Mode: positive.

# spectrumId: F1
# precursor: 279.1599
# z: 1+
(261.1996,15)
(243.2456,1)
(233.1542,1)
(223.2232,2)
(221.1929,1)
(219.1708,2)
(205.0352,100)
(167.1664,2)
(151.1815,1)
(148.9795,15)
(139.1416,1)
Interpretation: Composition C16H23O4+; not identified further. A better scan would help confirm this. Much of the strong signal is not assigned to this ion. RT 27.2 min.

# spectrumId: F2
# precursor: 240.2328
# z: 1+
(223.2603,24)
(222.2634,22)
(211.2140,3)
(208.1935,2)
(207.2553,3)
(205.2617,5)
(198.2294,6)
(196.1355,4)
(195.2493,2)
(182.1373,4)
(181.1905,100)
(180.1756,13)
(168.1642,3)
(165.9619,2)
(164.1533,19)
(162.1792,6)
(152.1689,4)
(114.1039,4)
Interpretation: Ion formula probably C15H30NO+. Much of the strong signal is not assigned to this ion. RT 26.1 min.

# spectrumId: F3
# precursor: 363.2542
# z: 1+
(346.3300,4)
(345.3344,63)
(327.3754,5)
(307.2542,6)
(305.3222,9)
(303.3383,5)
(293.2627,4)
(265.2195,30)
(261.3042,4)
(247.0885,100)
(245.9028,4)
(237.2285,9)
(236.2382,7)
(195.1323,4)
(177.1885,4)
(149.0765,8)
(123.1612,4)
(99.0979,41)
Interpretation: Composition C22H35O4+; not identified further. A better scan would help confirm this. Much of the strong signal is not assigned to this ion. RT 26.2 min.

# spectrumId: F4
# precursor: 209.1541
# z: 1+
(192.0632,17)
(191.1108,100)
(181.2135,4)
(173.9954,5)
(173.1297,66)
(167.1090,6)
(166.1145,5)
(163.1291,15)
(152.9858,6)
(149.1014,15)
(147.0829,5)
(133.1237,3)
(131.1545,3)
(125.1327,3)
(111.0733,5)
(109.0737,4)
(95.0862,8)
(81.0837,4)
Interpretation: Ion formula probably C13H21O2+. Much of the strong signal is not assigned to this ion. RT 26.5 min.

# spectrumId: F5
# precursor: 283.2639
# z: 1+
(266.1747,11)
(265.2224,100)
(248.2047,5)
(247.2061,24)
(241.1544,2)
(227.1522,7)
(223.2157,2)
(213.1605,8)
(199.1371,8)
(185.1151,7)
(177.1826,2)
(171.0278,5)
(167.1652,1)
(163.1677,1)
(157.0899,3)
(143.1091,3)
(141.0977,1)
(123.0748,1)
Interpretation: Composition C18H35O2+; not identified further. A better scan would help confirm this. Much of the strong signal is not assigned to this ion. RT 26.6 min.

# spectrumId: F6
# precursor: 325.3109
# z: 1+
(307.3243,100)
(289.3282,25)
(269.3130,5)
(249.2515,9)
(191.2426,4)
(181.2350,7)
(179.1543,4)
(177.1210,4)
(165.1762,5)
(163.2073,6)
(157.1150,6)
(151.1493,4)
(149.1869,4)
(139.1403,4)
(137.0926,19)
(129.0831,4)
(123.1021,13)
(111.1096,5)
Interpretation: Composition C21H41O2+; not identified further. A better scan would help confirm this. Much of the strong signal is not assigned to this ion. RT 27.0 min.

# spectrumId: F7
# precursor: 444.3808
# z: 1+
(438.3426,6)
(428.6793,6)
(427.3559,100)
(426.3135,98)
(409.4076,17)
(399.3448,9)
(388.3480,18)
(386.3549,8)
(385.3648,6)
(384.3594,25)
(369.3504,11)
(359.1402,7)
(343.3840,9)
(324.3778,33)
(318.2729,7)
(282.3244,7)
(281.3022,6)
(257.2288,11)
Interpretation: Neutral losses: NH3 to 427.3559, C2H4O2 to 384.3594, C2H5NO2 to 369.3504. RT 26.3 min.

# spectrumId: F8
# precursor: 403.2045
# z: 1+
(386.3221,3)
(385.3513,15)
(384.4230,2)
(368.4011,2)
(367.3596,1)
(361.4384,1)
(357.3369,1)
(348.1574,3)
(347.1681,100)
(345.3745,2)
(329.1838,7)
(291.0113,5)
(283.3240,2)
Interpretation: Formula candidates: C22H31N2O3S+ (score 0.12, explains 41%). RT 26.9 min.

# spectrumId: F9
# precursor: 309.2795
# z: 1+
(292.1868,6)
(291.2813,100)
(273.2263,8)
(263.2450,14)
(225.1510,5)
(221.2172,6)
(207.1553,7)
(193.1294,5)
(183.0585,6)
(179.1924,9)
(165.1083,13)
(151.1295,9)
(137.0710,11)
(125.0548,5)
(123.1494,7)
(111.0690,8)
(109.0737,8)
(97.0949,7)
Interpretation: Composition C20H37O2+; not identified further. A better scan would help confirm this. Much of the strong signal is not assigned to this ion. RT 26.8 min.

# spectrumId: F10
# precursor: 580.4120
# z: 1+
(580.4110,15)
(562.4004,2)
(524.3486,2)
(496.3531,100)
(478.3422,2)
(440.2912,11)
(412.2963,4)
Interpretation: Ion formula probably C35H54N3O4+. RT 26.6 min.
Fragment ions: m/z 440.2912 C26H38N3O3+; m/z 496.3531 C30H46N3O3+; m/z 580.4110 precursor

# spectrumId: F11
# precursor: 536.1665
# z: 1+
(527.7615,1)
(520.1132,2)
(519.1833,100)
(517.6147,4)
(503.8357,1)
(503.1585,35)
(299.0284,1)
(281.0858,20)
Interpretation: Reads as siloxane background ion. A better scan would help confirm this. RT 26.3 min.

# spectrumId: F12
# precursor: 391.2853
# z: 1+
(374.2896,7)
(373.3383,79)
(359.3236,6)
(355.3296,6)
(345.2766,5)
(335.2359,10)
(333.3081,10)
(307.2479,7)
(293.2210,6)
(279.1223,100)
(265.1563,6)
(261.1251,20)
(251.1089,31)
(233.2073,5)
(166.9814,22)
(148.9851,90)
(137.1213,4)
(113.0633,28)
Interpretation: Ion formula probably C24H39O4+. Much of the strong signal is not assigned to this ion. RT 26.6 min.

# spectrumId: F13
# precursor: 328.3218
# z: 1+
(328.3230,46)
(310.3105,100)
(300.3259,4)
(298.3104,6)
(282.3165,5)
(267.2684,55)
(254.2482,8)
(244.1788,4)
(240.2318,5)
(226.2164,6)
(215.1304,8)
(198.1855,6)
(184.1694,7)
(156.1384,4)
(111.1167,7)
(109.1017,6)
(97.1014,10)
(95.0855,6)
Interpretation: [M+H]+ of C20H41NO2; a weak lead is NAE 18:0, CCCCCCCCCCCCCCCCCC(=O)NCCO or something close to it. RT 26.3 min.
Possible structures for C20H41NO2 [M+H]+ (probability): 17% NAE 18:0, CCCCCCCCCCCCCCCCCC(=O)NCCO; 7% N-(hydroxymethyl)-N-methyloctadecanamide, CCCCCCCCCCCCCCCCCC(=O)N(C)CO; 76% other
Fragment ions: m/z 95.0855 C7H11+; m/z 97.1014 C7H13+; m/z 109.1017 C8H13+; m/z 111.1167 C8H15+; m/z 156.1384 C9H18NO+; m/z 184.1694 C11H22NO+; m/z 198.1855 C12H24NO+; m/z 226.2164 C14H28NO+; m/z 240.2318 C15H30NO+; m/z 254.2482 C16H32NO+; m/z 267.2684 C18H35O+; m/z 282.3165 C19H40N+; m/z 298.3104 C19H40NO+; m/z 300.3259 C19H42NO+; m/z 310.3105 C20H40NO+; m/z 328.3230 precursor

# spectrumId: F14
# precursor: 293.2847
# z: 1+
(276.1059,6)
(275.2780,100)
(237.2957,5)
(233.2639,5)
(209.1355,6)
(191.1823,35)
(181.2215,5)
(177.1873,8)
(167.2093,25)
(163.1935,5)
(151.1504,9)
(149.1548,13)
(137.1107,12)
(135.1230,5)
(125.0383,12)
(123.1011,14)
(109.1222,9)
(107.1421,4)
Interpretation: Composition C20H37O+; not identified further. A better scan would help confirm this. RT 27.1 min.

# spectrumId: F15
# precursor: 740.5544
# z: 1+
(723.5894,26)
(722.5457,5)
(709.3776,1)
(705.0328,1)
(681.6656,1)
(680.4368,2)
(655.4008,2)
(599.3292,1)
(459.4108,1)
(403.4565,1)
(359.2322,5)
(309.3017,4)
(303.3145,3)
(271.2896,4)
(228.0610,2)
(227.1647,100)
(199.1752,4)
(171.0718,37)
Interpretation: [M+NH4]+ of C38H74O12; a weak lead is CCCCCCCCCCCC(=O)OCCOCCOCCOCCOCCOCCOCCOCCOCCOC(=O)CCCCCCC or something close to it. A better scan would help confirm this. RT 26.1 min.
Possible structures for C38H74O12 [M+NH4]+ (probability): 59% CCCCCCCCCCCC(=O)OCCOCCOCCOCCOCCOCCOCCOCCOCCOC(=O)CCCCCCC; 5% CCCCCCCCCCCC(=O)OCCOCCOCCOCCOCCOCCOCCOCCOCCOC(=O)C(CC)CCCC; 36% other
Fragment ions: m/z 227.1647 C13H23O3+; m/z 722.5457 C38H76NO11+

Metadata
Organism or sample type: Homo sapiens
Acquired on: LTQ Orbitrap Velos
Material: primary lung fibroblasts
Method: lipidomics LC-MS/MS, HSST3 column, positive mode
Treatment: icMERS-CoV infection
Time: 24 h
Data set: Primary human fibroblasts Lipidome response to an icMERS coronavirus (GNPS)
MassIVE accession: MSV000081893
